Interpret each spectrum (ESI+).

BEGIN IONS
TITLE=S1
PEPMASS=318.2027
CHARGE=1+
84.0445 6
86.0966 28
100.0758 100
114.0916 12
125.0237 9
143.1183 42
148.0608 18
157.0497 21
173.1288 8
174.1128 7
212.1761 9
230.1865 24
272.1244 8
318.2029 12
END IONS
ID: C14H28N3O5+; most likely C14H27N3O5 as [M+H]+. No structure assigned. A better scan would help confirm this. RT 0.6 min.

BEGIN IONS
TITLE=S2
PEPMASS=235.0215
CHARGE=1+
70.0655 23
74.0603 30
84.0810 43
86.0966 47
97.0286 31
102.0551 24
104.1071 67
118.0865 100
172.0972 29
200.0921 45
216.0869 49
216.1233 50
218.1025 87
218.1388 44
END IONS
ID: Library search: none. No confident formula. Small ions: 102.0551 C4H8NO2+, 97.0286 C5H5O2+, 74.0603 C3H8NO+. RT 0.3 min.

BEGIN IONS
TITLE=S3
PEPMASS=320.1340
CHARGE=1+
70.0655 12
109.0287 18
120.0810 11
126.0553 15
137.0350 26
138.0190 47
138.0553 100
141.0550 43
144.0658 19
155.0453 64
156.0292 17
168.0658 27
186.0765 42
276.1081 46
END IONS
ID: Main product ions: 276.1081 C11H18NO7+, 141.0550 C7H9O3+, 138.0553 C7H8NO2+, 138.0190 C6H4NO3+. C13H22NO8+; most likely C13H21NO8 as [M+H]+. No structure assigned. RT 0.5 min.

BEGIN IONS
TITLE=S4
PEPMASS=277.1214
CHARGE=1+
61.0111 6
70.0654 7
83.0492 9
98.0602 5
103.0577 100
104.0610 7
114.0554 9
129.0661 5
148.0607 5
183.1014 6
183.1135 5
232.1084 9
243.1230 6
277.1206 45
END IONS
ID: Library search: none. Formula candidates: C11H21N2O4S+ (score 0.17, explains 63%). Small ions: 148.0607 C5H10NO4+, 114.0554 C5H8NO2+, 98.0602 C5H8NO+, 83.0492 C5H7O+, 70.0654 C4H8N+. RT 1.2 min.

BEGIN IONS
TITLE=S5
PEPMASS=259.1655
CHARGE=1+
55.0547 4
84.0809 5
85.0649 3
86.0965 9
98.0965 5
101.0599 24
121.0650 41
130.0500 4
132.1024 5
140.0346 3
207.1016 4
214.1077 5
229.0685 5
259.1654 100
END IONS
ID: Fragments: 121.0650 C8H9O+, 101.0599 C5H9O2+, 86.0965 C5H12N+. Tentative composition C12H23N2O4+. RT 0.8 min.
Structure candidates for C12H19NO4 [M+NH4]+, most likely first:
  CCC(C)C(NCc1ccc(CO)o1)C(=O)O (0.07)
  CC(C)CC(NCc1ccc(CO)o1)C(=O)O (0.04)
  none of these (0.89)

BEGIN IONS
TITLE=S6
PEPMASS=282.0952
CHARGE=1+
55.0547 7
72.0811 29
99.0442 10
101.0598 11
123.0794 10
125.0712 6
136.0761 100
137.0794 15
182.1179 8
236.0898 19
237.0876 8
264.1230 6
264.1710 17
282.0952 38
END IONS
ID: Assigned ions: 236.0898 C10H15NNaO4+, 136.0761 C8H10NO+, 101.0598 C5H9O2+, 72.0811 C4H10N+. Tentative composition C11H17NNaO6+. RT 0.7 min.

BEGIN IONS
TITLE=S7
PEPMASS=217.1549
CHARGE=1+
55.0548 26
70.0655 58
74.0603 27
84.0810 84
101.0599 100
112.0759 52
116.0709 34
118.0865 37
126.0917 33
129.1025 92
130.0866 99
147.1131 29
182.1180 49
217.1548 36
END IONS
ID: Main product ions: 130.0866 C6H12NO2+, 129.1025 C6H13N2O+, 101.0599 C5H9O2+, 84.0810 C5H10N+. Tentatively Lys-C4:0, CCCC(=O)NC(CCCCN)C(=O)O or a related isomer (C10H20N2O3, [M+H]+). RT 0.4 min.

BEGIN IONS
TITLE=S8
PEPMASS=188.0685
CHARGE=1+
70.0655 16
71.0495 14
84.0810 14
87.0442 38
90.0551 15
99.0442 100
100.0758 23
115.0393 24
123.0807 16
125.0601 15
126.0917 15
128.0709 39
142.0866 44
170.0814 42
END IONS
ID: Tentative composition C9H11NNaO2+. Another ion of the same compound would help confirm this. RT 0.6 min.

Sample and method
Source: Homo sapiens
Acquired on: Q Exactive
Study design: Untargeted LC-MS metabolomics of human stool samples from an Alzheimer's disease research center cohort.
Material: stool
Project: U19 Stanford ADRC Samples
Tags: metabolomics, stool samples
MassIVE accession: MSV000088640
